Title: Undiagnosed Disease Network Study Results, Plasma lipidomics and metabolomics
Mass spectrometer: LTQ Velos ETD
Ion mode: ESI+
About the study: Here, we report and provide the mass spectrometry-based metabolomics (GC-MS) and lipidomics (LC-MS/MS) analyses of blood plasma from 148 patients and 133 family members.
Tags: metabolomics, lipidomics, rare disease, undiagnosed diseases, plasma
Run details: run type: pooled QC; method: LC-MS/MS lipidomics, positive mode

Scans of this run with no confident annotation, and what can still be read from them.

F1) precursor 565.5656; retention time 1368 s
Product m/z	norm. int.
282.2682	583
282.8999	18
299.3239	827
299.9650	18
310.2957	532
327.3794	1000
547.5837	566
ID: The ion is C36H73N2O2+. A better scan would help confirm this. Much of the strong signal is not assigned to this ion.

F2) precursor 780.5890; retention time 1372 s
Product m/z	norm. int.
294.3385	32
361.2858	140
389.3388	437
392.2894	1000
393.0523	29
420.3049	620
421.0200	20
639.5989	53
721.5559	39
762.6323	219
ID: Tentative composition C45H83NO7P+. A better scan would help confirm this.

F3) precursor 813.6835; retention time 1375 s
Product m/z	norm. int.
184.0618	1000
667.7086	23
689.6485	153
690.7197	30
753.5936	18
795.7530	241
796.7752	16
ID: Tentative composition C47H94N2O6P+. A better scan would help confirm this.

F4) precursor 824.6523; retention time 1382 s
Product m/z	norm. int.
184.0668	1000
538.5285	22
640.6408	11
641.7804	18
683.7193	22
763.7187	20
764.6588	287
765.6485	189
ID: Tentative composition C48H91NO7P+. A better scan would help confirm this. Much of the strong signal is not assigned to this ion.

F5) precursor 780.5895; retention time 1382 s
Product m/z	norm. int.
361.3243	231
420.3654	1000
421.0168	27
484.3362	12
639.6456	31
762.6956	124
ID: Tentative composition C45H83NO7P+. A better scan would help confirm this.

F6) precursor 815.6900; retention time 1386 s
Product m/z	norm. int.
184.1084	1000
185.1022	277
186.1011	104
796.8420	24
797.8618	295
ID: Tentative composition C47H94N2O6P+. The selected precursor is its M+2 isotope peak.

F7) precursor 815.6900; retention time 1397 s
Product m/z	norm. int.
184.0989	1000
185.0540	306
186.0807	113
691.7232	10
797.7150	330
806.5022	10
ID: Tentatively the lipid SM 42:2;O2 (C47H93N2O6P, [M+H]+). The selected precursor is its M+2 isotope peak.

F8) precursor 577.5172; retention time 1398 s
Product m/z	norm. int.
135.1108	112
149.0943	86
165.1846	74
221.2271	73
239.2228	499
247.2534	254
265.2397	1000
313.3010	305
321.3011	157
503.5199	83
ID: The ion is C37H69O4+. A better scan would help confirm this. Much of the strong signal is not assigned to this ion.

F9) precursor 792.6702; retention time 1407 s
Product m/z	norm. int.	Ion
252.2691	121	C17H34N+
264.2686	1000	C18H34N+
265.2721	85
266.2843	14
282.2794	122	C18H36NO+
283.2826	11
600.6086	14
612.6091	26
614.6239	47	C42H80NO+
630.6194	27
ID: Likely the lipid HexCer 42:2;O2 (C48H91NO8, [M+H-H2O]+).

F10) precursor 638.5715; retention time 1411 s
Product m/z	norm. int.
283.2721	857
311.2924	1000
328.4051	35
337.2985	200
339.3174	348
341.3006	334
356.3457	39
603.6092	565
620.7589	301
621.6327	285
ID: Tentative composition C39H76NO5+. Much of the strong signal is not assigned to this ion.

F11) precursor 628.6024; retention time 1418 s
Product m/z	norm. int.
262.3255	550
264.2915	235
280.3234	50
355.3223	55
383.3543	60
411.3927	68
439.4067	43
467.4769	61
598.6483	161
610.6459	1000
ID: The ion is C42H78NO2+. A better scan would help confirm this. Much of the strong signal is not assigned to this ion.

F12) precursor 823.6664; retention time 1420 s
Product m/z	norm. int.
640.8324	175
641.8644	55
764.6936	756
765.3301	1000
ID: The ion is C46H93N2NaO6P+. A better scan would help confirm this. Much of the strong signal is not assigned to this ion.

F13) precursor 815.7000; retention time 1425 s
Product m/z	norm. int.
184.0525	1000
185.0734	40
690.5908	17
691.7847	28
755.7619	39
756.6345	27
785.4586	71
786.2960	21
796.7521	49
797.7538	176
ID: The ion is C47H96N2O6P+. A better scan would help confirm this.

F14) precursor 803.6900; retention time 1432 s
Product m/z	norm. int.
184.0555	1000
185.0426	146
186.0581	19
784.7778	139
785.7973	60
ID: Tentative composition C46H94N2O6P+. The selected precursor is its M+2 isotope peak.

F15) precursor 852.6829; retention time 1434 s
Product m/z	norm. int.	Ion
184.0597	1000	C8H10NO4+
566.6047	27
669.7614	13
791.6403	15
792.6870	141
793.6888	67
ID: Tentative composition C50H95NO7P+. A better scan would help confirm this.
